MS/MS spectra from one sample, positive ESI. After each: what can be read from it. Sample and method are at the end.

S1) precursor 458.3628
69.0702, 12 = C5H9+
81.0700, 20 = C6H9+
83.0857, 13 = C6H11+
95.0856, 31 = C7H11+
109.1014, 17 = C8H13+
131.0859, 15 = C10H11+
133.1015, 12 = C10H13+
145.1015, 12 = C11H13+
442.3681, 34
458.3630, 100 = precursor
Result: The ion is C29H48NO3+. (p = 0.96). Retention 7.3 min.

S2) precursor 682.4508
60.0449, 6
70.0655, 6
85.0285, 11 = C4H5O2+
141.0187, 6 = C6H5O4+
159.0289, 13 = C6H7O5+
165.0913, 100 = C10H13O2+
166.0945, 10
184.0739, 17 = C9H12O4+•
201.0400, 5 = C8H9O6+
219.0502, 7 = C8H11O7+
Result: Likely formula C37H60O10 ([M+NH4]+, ion C37H64NO10+). Likely class: Prenol lipids. (p = 0.84). Retention 5.6 min.

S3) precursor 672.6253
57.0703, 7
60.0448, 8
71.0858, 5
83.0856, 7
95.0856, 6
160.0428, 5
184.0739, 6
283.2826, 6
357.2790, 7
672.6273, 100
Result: By mass alone: 95.0856 C7H11+, 83.0856 C6H11+, 71.0858 C5H11+, 60.0448 C2H6NO+, 57.0703 C4H9+. No formula scored well. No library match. Retention 7.4 min.

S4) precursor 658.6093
57.0704, 10 = C4H9+
71.0859, 9 = C5H11+
95.0856, 13 = C7H11+
134.0275, 27
174.0587, 25
211.2062, 9 = C14H27O+
264.2688, 10 = C18H34N+
285.2426, 52 = C17H33O3+
313.2739, 12 = C19H37O3+
658.6105, 100 = precursor
Result: A weak lead: Cer 41:1;O2, C41H81NO3, [M+Na]+. This ion alone may not settle the call. (p = 0.70). Retention 7.3 min.

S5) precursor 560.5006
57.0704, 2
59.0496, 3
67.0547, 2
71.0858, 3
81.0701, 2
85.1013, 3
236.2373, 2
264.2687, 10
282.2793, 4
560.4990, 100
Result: By mass alone: 85.1013 C6H13+, 81.0701 C6H9+, 71.0858 C5H11+, 67.0547 C5H7+, 59.0496 C3H7O+, 57.0704 C4H9+. Ranked ion formulas (unconfirmed): C31H66N3O5+, score 0.34. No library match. Retention 7.5 min.

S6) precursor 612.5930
60.0449, 82 = C2H6NO+
70.0655, 29 = C4H8N+
81.0701, 13 = C6H9+
95.0857, 16 = C7H11+
115.0869, 65
264.2688, 100 = C18H34N+
282.2794, 40 = C18H36NO+
300.2897, 21 = C18H38NO2+
594.5822, 28 = C38H76NO3+ loss of H2O
595.5863, 13
Result: A weak lead: Cer 38:0;O3, C38H77NO4, [M+H]+. (p = 0.58). Retention 7.5 min.

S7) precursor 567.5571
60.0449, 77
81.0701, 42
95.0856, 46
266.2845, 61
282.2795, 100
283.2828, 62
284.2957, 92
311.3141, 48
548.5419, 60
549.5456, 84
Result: Probably Cer 36:1;O2, C36H71NO3, as [M+H]+. What was isolated is the M+1 isotope of that ion. (p = 0.88). Retention 6.1 min.

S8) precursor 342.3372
57.0704, 4
60.0812, 2
71.0858, 3
83.0856, 2
95.0856, 4
109.1014, 2
283.2633, 100 = C18H35O2+ loss of C3H9N
284.2667, 23
285.2694, 2
342.3369, 29 = precursor
Result: [M]+ of C21H44NO2; a weak lead is hexadecanoylcholine, CCCCCCCCCCCCCCCC(=O)OCC[N+](C)(C)C or something close to it. (p = 0.70). Retention 6.1 min.
Structure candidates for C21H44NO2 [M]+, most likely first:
- hexadecanoylcholine, CCCCCCCCCCCCCCCC(=O)OCC[N+](C)(C)C 70%
- not listed 30%

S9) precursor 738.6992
60.0449, 5 = C2H6NO+
67.0546, 4
81.0700, 5 = C6H9+
82.0653, 5 = C5H8N+
95.0856, 5 = C7H11+
280.3001, 13 = C19H38N+
292.3001, 100 = C20H38N+
293.3035, 23
310.3107, 22 = C20H40NO+
311.3143, 5
Result: A weak lead: Cer 46:1;O4, C46H91NO5, [M+H]+. (p = 0.60). Retention 6.4 min.

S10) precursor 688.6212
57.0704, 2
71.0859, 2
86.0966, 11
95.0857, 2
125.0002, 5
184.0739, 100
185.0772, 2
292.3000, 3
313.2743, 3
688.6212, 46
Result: By mass alone: 86.0966 C5H12N+. Ranked ion formulas (unconfirmed): C42H83NNaO4+, score 0.10. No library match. Retention 7.3 min.

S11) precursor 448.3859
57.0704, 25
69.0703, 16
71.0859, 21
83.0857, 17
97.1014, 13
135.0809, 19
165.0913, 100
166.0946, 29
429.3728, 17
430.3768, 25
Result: Precursor loses H2O to 430.3768. By mass alone: 135.0809 C9H11O+, 97.1014 C7H13+, 83.0857 C6H11+, 71.0859 C5H11+, 69.0703 C5H9+, 57.0704 C4H9+. No formula scored well. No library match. Retention 7.0 min.

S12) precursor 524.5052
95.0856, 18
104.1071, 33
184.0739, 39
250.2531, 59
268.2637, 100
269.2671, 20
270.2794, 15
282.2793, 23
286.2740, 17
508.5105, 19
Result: By mass alone: 104.1071 C5H14NO+, 95.0856 C7H11+. No formula scored well. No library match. Retention 7.5 min.

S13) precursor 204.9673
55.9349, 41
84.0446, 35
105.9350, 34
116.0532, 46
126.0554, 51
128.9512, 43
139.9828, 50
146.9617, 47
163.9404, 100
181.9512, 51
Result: Likely inorganic or metal-containing ion. (p = 0.80). Retention 8.2 min.

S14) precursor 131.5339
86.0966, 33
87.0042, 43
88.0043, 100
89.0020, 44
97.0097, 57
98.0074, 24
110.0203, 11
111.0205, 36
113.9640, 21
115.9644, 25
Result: No formula scored well. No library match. Retention 7.3 min.

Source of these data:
Species: Mus musculus
Instrument: Q Exactive
Study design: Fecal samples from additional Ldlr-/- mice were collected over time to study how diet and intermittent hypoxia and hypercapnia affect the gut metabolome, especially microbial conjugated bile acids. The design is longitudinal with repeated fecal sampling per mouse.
Material: feces
Title: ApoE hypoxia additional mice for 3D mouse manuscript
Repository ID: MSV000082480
